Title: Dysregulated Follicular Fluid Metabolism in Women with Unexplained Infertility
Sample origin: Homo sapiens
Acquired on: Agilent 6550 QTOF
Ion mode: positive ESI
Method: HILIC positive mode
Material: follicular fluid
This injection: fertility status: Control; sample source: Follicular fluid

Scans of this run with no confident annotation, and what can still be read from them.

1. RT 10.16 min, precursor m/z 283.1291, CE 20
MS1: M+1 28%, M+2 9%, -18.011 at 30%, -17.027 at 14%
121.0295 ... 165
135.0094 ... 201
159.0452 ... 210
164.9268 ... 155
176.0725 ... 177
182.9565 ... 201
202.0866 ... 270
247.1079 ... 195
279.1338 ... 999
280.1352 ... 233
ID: Likely metal adduct ion. Estimated probability 0.54.

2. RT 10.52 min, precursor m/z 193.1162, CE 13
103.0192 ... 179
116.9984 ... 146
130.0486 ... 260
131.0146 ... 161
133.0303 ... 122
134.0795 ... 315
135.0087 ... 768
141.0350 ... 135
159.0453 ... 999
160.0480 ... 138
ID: Low-mass fragments fit 134.0795 C5H12NO3+. No confident formula. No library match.

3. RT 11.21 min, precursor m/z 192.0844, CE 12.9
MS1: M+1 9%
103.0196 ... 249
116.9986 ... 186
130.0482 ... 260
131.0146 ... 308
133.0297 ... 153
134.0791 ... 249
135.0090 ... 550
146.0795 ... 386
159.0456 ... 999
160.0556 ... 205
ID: Neutral losses: CH2O2 to 146.0795. Low-mass fragments fit 146.0795 C6H12NO3+, 130.0482 C5H8NO3+. No confident formula. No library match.

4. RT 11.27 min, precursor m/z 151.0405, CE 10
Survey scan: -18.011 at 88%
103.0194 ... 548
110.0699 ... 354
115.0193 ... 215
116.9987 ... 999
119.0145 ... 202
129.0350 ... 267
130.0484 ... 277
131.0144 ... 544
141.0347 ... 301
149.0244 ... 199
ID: Neutral losses: CH4O to 119.0145, 2 H2O to 115.0193. No confident formula. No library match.

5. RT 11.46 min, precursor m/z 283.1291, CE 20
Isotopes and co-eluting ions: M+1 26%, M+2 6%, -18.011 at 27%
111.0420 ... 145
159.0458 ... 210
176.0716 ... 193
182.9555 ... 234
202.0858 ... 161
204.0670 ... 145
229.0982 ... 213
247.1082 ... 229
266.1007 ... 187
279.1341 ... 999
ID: Likely metal adduct ion. Estimated probability 0.54.

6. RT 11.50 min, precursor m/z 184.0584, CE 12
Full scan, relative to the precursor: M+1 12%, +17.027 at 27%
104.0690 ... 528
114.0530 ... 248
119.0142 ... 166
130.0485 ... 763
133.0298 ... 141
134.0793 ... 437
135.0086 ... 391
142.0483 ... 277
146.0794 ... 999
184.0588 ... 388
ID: Tentative composition C8H10NO4+. The call may need more than this one scan.

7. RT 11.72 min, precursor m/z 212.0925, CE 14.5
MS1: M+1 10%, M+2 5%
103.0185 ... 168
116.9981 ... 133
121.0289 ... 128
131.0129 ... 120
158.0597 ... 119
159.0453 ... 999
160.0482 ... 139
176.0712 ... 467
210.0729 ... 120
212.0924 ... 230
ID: Neutral losses: 2 H2O to 176.0712, C3H9NO2 to 121.0289. No confident formula. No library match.

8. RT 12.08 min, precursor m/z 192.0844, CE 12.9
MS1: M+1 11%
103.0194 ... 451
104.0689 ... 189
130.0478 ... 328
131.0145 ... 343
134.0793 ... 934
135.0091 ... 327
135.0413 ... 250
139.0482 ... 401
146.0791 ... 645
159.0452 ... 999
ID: Tentative composition C7H14NO5+. The call may need more than this one scan.

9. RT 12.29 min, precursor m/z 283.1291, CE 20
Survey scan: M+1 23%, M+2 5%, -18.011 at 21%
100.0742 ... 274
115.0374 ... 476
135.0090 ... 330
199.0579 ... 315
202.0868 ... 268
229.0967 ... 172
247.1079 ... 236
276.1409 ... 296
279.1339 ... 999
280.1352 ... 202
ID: Likely metal adduct ion. Estimated probability 0.54.

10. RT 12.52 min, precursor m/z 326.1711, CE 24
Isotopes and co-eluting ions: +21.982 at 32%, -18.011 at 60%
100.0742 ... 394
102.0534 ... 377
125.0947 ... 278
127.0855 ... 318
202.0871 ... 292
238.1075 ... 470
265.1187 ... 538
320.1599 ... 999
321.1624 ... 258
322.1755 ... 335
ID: Low-mass fragments fit 102.0534 C4H8NO2+. No confident formula. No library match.

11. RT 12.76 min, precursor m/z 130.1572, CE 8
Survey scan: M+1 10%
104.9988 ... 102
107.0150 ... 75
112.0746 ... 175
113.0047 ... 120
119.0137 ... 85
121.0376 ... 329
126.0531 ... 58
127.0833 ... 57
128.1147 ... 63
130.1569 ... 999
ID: No confident formula. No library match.

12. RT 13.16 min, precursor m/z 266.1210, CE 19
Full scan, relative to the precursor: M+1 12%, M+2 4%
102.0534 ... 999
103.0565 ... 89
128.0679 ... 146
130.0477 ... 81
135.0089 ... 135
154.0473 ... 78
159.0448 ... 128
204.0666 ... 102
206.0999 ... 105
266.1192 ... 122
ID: Tentative composition C10H20NO7+. Estimated probability 0.58.
Peak formulas, by exact mass: 102.0534 C4H8NO2+ | 206.0999 C8H16NO5+ loss of C2H4O2 | 266.1192 precursor

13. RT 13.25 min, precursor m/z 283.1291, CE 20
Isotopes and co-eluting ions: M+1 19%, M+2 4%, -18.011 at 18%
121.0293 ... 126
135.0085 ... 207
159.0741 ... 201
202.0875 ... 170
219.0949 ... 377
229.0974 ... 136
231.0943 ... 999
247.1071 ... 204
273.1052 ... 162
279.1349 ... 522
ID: Tentative composition C10H23N2O5S+. This scan alone may not settle the call.

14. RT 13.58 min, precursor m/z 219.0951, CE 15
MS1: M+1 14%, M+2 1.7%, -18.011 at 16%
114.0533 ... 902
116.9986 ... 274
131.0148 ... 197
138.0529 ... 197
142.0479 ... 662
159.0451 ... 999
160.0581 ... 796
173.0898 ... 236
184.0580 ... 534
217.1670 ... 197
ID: C8H15N2O5+; most likely C8H14N2O5 as [M+H]+. No structure assigned. Much of the strong signal is not assigned to this ion.

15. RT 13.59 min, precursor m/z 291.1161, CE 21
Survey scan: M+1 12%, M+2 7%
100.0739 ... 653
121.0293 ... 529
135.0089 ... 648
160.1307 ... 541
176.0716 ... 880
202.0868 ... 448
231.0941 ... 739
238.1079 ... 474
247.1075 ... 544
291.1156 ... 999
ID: Neutral losses: C2H4O2 to 231.0941. No confident formula. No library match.

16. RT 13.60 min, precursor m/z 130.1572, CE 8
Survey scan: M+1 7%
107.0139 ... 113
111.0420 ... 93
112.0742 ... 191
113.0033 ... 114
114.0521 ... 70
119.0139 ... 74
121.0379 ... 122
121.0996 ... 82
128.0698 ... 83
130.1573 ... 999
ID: No confident formula. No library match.

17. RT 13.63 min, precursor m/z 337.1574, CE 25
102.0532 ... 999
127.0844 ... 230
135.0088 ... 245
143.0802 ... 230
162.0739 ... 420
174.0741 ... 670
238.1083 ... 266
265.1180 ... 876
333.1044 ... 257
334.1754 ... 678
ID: Low-mass fragments fit 143.0802 C6H11N2O2+, 102.0532 C4H8NO2+. No confident formula. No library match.

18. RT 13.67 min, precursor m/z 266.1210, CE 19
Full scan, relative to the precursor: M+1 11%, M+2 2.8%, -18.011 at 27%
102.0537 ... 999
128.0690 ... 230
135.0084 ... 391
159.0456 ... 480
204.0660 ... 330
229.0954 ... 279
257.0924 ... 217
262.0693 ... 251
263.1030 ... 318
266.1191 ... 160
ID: Tentative composition C10H20NO7+.

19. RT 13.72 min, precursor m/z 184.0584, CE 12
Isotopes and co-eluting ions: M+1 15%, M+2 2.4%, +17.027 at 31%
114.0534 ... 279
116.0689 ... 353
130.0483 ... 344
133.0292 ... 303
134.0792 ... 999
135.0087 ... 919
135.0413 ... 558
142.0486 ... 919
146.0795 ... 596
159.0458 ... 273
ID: Neutral losses: C2H2O to 142.0486. Low-mass fragments fit 142.0486 C6H8NO3+, 134.0792 C5H12NO3+, 130.0483 C5H8NO3+, 114.0534 C5H8NO2+. No confident formula. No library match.

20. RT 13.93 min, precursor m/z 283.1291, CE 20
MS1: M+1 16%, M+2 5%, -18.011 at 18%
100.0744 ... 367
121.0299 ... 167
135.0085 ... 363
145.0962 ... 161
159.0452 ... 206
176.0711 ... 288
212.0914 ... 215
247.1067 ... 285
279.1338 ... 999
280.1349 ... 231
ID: Likely metal adduct ion. Estimated probability 0.54.

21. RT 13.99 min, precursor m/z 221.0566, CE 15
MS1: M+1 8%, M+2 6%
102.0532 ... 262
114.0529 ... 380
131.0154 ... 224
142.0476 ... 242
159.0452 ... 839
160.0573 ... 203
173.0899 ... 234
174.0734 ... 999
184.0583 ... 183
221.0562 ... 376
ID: Low-mass fragments fit 173.0899 C7H13N2O3+, 102.0532 C4H8NO2+. No confident formula. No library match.

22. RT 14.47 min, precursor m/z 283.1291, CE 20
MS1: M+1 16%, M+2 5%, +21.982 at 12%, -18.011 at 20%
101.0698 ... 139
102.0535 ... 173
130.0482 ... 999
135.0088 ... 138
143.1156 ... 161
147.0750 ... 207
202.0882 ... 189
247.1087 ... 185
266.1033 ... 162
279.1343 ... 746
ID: C10H23N2O5S+; most likely C10H22N2O5S as [M+H]+. No structure assigned. This scan alone may not settle the call. Estimated probability 0.71.
Peak formulas, by exact mass: 101.0698 C4H9N2O+ | 102.0535 C4H8NO2+ | 130.0482 C5H8NO3+ | 147.0750 C5H11N2O3+ | 202.0882 C9H16NO2S+ loss of CH7NO3 | 247.1087 C10H19N2O3S+ loss of 2 H2O | 266.1033 C10H20NO5S+ loss of NH3

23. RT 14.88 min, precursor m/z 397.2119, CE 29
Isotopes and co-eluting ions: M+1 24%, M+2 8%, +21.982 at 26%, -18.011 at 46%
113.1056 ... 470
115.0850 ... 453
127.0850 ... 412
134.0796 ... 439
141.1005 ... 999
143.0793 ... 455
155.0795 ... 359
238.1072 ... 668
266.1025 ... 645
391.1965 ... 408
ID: Low-mass fragments fit 134.0796 C5H12NO3+, 115.0850 C5H11N2O+, 113.1056 C6H13N2+. No confident formula. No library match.

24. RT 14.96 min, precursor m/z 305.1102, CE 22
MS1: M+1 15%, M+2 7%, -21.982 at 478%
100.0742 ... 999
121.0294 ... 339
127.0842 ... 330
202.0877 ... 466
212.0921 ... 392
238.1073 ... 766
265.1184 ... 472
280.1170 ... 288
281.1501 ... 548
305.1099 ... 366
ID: No confident formula. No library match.

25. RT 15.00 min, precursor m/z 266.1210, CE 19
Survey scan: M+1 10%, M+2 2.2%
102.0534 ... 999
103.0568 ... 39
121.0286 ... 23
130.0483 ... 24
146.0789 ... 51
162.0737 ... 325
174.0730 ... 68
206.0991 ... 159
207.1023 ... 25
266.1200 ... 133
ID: Tentative composition C10H20NO7+. The call may need more than this one scan. Estimated probability 0.68.
Peak formulas, by exact mass: 102.0534 C4H8NO2+ | 266.1200 precursor
Candidates for C10H19NO7 [M+H]+, with the chance of each: 1-[(3-carboxypropyl)amino]-1-deoxy-fructofuranose, O=C(O)CCCNCC1(O)OC(CO)C(O)C1O: 0.08 | O=CC(NCCCC(=O)O)C(O)C(O)C(O)CO (in silico): 0.03 | O=C(O)CCCNCC(=O)C(O)C(O)C(O)CO: 0.03 | not listed: 0.86

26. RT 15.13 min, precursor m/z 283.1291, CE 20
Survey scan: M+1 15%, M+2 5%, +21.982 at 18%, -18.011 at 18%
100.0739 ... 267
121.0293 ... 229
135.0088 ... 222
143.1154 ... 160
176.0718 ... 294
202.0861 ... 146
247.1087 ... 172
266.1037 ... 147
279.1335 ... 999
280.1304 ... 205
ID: Likely metal adduct ion. Estimated probability 0.54.

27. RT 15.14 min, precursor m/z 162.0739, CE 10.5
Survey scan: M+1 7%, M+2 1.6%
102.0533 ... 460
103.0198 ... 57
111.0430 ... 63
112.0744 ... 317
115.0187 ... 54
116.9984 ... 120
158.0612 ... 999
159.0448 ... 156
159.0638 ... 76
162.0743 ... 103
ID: Neutral losses: C2H4O2 to 102.0533. Low-mass fragments fit 102.0533 C4H8NO2+. No confident formula. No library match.

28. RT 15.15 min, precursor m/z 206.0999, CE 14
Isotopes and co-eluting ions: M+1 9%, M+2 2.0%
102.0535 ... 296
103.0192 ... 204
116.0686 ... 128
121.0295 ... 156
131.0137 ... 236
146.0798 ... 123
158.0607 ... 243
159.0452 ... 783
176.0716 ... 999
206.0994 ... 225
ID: Neutral losses: C2H4O2 to 146.0798. Low-mass fragments fit 146.0798 C6H12NO3+, 102.0535 C4H8NO2+. No confident formula. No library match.

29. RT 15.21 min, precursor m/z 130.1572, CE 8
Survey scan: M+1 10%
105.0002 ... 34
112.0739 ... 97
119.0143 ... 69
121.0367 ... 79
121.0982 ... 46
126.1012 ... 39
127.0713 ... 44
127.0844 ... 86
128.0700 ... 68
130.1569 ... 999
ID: No confident formula. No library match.

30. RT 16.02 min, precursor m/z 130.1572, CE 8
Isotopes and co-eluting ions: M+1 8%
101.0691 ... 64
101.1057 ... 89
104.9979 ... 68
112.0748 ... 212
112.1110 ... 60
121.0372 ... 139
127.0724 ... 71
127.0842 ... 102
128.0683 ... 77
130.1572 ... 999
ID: No confident formula. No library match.
